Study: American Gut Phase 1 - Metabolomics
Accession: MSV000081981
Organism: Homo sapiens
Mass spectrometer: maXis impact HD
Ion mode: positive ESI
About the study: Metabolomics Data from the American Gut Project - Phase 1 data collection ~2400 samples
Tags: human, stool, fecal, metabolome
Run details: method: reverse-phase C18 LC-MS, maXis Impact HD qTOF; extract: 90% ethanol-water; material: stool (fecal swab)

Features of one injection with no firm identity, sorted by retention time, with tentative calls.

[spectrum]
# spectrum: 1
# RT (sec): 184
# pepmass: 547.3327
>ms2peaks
87.0439 | 5% = C4H7O2+
89.0597 | 58% = C4H9O2+
90.0633 | 3%
131.0701 | 4% = C6H11O3+
133.0859 | 83% = C6H13O3+
134.0891 | 5%
175.0960 | 6% = C8H15O4+
177.1124 | 52% = C8H17O4+
178.1160 | 6%
221.1389 | 19% = C10H21O5+
265.1650 | 9% = C12H25O6+
283.1755 | 3%
309.1902 | 7% = C14H29O7+
327.2000 | 3%
353.2168 | 4% = C16H33O8+ loss of C8H18O5
459.2804 | 4% = C20H43O11+ loss of C4H8O2
503.3077 | 5%
547.3329 | 100% = C24H51O13+ (precursor)
Interpretation: Likely dodecaethylene glycol, OCCOCCOCCOCCOCCOCCOCCOCCOCCOCCOCCOCCO (C24H50O13, [M+H]+). Estimated probability 0.71.
Candidates for C24H50O13 [M+H]+, with the chance of each: dodecaethylene glycol, OCCOCCOCCOCCOCCOCCOCCOCCOCCOCCOCCOCCO 0.71; not listed 0.29

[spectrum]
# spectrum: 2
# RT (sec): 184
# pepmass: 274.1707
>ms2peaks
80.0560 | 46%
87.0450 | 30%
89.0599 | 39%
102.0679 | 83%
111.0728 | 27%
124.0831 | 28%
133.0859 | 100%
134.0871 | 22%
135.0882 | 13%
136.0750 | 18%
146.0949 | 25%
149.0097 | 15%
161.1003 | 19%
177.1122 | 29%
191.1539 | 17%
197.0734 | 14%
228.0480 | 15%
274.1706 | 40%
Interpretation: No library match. Formula: undetermined.

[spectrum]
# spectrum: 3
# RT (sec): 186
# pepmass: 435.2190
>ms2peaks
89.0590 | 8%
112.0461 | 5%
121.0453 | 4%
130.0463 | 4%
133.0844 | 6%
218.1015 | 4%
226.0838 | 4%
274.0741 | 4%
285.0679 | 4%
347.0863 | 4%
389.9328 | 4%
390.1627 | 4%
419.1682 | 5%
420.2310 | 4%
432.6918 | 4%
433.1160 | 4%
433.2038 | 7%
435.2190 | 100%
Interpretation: Tentative composition C18H36NaO10+. This ion alone may not settle the call.

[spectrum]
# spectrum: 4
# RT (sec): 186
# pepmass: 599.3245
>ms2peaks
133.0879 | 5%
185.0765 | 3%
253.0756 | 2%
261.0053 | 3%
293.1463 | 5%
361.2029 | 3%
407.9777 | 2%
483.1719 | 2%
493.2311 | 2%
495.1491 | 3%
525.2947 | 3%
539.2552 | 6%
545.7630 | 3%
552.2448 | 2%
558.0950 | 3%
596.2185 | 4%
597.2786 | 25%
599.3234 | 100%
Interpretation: Tentative composition C25H52NaO14+. This ion alone may not settle the call.

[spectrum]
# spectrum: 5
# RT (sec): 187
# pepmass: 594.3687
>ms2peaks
87.0437 | 7% = C4H7O2+
89.0597 | 83% = C4H9O2+
133.0858 | 84% = C6H13O3+
134.0903 | 9%
175.0980 | 6%
177.1126 | 53% = C8H17O4+
178.1159 | 6%
221.1394 | 27%
222.1424 | 5%
265.1679 | 12%
309.1892 | 6% = C14H29O7+
371.2271 | 5% = C16H35O9+
397.2444 | 4%
441.2735 | 4%
547.3378 | 8%
591.3564 | 100%
592.3621 | 40%
594.3630 | 11% = C25H56NO14+ (precursor)
Interpretation: C25H56NO14+; most likely C25H52O14 as [M+NH4]+. No structure assigned. Likely class: Organooxygen compounds. Estimated probability 0.89.
Candidates for C25H52O14 [M+NH4]+, with the chance of each: OCCOCCOCCOCCOCCOCCOCCOCCOCCOCCOCCOCCOCO (in silico) 0.08; OCCOCCOCCOCCOCCOCCOCCOCCOCCOCCOCCOCC(O)CO (in silico) 0.05; not listed 0.87

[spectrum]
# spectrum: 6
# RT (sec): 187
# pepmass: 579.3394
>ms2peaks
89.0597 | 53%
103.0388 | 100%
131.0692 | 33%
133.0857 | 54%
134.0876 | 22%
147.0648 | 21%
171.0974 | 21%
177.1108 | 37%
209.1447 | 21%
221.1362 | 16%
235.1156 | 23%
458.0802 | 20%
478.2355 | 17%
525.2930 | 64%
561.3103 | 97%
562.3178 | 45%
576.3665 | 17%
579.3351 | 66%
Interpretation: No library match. Formula: undetermined. By mass alone: 147.0648 C6H11O4+, 133.0857 C6H13O3+, 103.0388 C4H7O3+, 89.0597 C4H9O2+. Commonly read as 133.0857 (polyethylene glycol unit), 89.0597 (polyethylene glycol unit), though other structures fit.

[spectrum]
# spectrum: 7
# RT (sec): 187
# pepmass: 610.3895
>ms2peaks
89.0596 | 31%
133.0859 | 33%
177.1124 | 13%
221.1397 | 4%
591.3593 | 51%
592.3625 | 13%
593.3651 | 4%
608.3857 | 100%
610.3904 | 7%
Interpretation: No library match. Formula: undetermined. By mass alone: 133.0859 C6H13O3+, 89.0596 C4H9O2+. Commonly read as 133.0859 (polyethylene glycol unit), 89.0596 (polyethylene glycol unit), though other structures fit.

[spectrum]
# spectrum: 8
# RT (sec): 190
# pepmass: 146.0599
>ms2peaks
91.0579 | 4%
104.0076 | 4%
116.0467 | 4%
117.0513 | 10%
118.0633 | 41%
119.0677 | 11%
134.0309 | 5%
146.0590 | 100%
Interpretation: The ion is C9H8NO+. This scan alone may not settle the call.

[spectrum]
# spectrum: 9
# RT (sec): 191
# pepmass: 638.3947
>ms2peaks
87.0455 | 6%
89.0595 | 60% = C4H9O2+
90.0626 | 3%
131.0730 | 5%
133.0856 | 73% = C6H13O3+
134.0884 | 5%
175.0959 | 4%
177.1122 | 47% = C8H17O4+
178.1135 | 4%
221.1382 | 16% = C10H21O5+
265.1638 | 12% = C12H25O6+
309.1899 | 8% = C14H29O7+
353.2180 | 7%
397.2434 | 4%
503.3050 | 4%
635.3851 | 100%
636.3868 | 40%
638.3970 | 8% = C27H60NO15+ (precursor)
Interpretation: C27H60NO15+; most likely C27H56O15 as [M+NH4]+. No structure assigned. Estimated probability 0.89.
Candidates for C27H56O15 [M+NH4]+, with the chance of each: OCCOCCOCCOCCOCCOCCOCCOCCOCCOCCOCCOCCOCCOCO (in silico) 0.06; OCCOCCOCCOCCOCCOCCOCCOCCOCCOCCOCCOCCOCC(O)CO (in silico) 0.05; not listed 0.89

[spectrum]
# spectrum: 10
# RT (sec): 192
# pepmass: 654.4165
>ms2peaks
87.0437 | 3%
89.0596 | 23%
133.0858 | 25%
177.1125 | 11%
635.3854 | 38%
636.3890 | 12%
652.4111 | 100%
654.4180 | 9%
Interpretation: Tentatively HO-PEG14-OH, OCCOCCOCCOCCOCCOCCOCCOCCOCCOCCOCCOCCOCCOCCO (C28H58O15, [M+NH4]+). What was isolated is the M+2 isotope of that ion. Estimated probability 0.53.

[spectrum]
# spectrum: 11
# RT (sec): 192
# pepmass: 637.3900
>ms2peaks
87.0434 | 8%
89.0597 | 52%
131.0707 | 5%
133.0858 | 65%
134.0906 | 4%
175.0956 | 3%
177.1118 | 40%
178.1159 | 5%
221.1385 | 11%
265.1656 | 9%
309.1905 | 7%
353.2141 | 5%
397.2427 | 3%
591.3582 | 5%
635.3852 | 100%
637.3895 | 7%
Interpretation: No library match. Formula: undetermined. By mass alone: 133.0858 C6H13O3+, 89.0597 C4H9O2+, 87.0434 C4H7O2+. Commonly read as 133.0858 (polyethylene glycol unit), 89.0597 (polyethylene glycol unit), though other structures fit.

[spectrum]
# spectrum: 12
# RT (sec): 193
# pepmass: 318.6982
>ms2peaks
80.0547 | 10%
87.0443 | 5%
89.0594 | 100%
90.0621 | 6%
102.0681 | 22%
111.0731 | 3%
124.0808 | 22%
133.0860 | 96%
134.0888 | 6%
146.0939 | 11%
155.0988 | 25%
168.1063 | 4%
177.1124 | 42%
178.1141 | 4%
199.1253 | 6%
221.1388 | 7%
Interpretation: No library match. Formula: undetermined. By mass alone: 89.0594 C4H9O2+, 87.0443 C4H7O2+. Commonly read as 89.0594 (polyethylene glycol unit), though other structures fit.

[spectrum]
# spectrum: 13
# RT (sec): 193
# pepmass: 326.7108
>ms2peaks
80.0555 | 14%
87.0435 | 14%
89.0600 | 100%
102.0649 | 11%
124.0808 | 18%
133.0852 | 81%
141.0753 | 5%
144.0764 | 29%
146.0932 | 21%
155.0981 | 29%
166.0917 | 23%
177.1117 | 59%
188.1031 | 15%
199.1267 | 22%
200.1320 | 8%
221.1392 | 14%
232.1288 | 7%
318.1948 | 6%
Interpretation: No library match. Formula: undetermined. By mass alone: 87.0435 C4H7O2+.

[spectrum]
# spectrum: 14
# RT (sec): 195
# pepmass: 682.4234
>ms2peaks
87.0442 | 24% = C4H7O2+
89.0598 | 64% = C4H9O2+
131.0707 | 13% = C6H11O3+
133.0865 | 93% = C6H13O3+
134.0889 | 6%
175.0960 | 16% = C8H15O4+
177.0738 | 5%
177.1121 | 41% = C8H17O4+
178.1157 | 9%
221.1390 | 21%
265.1637 | 11% = C12H25O6+
309.1914 | 11%
353.2195 | 9%
371.2208 | 6% = C23H31O4+
529.3243 | 7%
679.4122 | 100%
680.4161 | 35%
682.4210 | 37%
Interpretation: C29H64NO16+; most likely C29H60O16 as [M+NH4]+. No structure assigned. Estimated probability 0.84.

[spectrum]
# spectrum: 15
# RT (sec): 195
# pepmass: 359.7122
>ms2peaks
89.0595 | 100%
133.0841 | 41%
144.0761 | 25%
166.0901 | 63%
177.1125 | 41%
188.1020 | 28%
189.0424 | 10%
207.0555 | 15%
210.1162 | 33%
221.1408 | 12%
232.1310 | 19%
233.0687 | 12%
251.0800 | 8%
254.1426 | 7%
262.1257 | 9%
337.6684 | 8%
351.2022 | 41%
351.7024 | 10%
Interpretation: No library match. Formula: undetermined. By mass alone: 144.0761 C5H10N3O2+, 89.0595 C4H9O2+. Commonly read as 89.0595 (polyethylene glycol unit), though other structures fit.

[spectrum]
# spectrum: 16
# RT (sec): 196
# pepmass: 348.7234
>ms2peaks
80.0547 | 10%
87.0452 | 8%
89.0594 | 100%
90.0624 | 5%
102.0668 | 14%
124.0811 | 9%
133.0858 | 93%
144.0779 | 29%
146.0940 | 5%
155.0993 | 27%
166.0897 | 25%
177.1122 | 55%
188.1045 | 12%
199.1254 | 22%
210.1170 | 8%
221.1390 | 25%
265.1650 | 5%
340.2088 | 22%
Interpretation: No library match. Formula: undetermined. By mass alone: 133.0858 C6H13O3+, 89.0594 C4H9O2+. Commonly read as 133.0858 (polyethylene glycol unit), 89.0594 (polyethylene glycol unit), though other structures fit.

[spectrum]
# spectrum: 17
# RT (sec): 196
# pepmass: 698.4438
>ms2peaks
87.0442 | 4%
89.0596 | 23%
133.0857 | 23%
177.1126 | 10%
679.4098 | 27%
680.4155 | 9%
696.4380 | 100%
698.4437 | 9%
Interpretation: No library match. Formula: undetermined. By mass alone: 133.0857 C6H13O3+, 89.0596 C4H9O2+. Commonly read as 133.0857 (polyethylene glycol unit), 89.0596 (polyethylene glycol unit), though other structures fit.

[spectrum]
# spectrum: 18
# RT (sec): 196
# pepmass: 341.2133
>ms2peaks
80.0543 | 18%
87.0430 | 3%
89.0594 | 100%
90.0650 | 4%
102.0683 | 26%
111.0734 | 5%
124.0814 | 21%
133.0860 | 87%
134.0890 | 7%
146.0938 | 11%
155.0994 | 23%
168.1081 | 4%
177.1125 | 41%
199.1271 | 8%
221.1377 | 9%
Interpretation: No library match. Formula: undetermined. By mass alone: 133.0860 C6H13O3+, 89.0594 C4H9O2+. Commonly read as 133.0860 (polyethylene glycol unit), 89.0594 (polyethylene glycol unit), though other structures fit.

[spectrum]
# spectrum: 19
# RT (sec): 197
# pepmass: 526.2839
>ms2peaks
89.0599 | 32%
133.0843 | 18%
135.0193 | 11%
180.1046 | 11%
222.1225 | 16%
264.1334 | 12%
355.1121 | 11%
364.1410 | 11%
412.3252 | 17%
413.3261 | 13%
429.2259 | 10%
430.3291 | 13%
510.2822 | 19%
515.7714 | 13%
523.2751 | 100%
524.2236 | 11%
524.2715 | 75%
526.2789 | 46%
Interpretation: Tentative composition C21H45NNaO12+. This ion alone may not settle the call.

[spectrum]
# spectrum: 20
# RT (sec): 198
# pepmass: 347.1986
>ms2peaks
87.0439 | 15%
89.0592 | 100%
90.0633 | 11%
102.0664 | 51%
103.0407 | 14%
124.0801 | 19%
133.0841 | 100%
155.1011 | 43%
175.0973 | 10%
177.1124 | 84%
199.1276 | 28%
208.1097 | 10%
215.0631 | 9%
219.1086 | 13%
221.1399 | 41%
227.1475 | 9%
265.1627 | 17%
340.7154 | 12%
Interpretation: Reads as magnesium adduct ion (MgC18H31N2OS+). Estimated probability 0.64.

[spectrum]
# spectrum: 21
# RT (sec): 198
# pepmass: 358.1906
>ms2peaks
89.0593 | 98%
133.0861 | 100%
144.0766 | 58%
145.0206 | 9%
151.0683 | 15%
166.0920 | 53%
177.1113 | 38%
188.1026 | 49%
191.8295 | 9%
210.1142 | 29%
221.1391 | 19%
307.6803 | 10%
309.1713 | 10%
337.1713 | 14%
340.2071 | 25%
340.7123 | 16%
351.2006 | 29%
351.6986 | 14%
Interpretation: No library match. Formula: undetermined. By mass alone: 144.0766 C5H10N3O2+, 133.0861 C6H13O3+, 89.0593 C4H9O2+. Commonly read as 133.0861 (polyethylene glycol unit), 89.0593 (polyethylene glycol unit), though other structures fit.

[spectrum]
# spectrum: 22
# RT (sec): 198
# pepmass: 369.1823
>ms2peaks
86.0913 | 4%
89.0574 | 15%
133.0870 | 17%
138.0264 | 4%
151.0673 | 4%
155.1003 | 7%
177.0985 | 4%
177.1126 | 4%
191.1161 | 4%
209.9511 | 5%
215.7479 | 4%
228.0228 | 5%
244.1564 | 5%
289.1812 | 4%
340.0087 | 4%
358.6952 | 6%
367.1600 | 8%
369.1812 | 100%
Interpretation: Tentative composition C21H25N2O4+. This scan alone may not settle the call.

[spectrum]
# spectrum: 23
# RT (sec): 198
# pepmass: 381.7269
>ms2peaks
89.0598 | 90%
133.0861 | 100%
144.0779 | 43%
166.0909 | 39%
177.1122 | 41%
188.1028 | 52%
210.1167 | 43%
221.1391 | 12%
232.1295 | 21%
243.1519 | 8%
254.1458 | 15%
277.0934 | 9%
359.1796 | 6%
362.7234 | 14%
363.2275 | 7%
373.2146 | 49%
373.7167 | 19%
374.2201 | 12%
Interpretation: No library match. Formula: undetermined. By mass alone: 133.0861 C6H13O3+, 89.0598 C4H9O2+. Commonly read as 133.0861 (polyethylene glycol unit), 89.0598 (polyethylene glycol unit), though other structures fit.

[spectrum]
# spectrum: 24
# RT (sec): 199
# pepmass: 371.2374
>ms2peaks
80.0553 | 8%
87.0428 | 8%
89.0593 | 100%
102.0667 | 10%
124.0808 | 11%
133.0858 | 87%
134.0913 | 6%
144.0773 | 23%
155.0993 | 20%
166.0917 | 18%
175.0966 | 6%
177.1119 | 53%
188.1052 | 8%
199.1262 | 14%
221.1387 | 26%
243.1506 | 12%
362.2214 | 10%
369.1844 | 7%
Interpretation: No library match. Formula: undetermined. By mass alone: 133.0858 C6H13O3+, 89.0593 C4H9O2+. Commonly read as 133.0858 (polyethylene glycol unit), 89.0593 (polyethylene glycol unit), though other structures fit.

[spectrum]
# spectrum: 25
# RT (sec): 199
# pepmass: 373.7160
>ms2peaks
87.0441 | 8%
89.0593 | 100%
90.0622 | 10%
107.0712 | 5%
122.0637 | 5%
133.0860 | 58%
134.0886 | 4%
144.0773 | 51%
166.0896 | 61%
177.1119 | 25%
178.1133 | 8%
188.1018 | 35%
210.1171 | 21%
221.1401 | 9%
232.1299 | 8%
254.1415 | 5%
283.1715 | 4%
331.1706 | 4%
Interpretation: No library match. Formula: undetermined. By mass alone: 133.0860 C6H13O3+, 89.0593 C4H9O2+, 87.0441 C4H7O2+. Commonly read as 133.0860 (polyethylene glycol unit), 89.0593 (polyethylene glycol unit), though other structures fit.
